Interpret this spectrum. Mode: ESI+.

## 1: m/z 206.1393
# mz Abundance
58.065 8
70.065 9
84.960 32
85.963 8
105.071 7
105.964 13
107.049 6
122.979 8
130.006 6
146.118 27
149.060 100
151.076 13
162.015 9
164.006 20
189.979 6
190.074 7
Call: The ion is C9H20NO4+. This scan alone may not settle the call. Much of the strong signal is not assigned to this ion. RT 324 s.

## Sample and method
Mass spectrometer: Q Exactive
Preparation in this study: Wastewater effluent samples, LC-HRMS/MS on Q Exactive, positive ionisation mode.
Method: positive mode LC-MS/MS Q Exactive
Material: wastewater effluent
Study: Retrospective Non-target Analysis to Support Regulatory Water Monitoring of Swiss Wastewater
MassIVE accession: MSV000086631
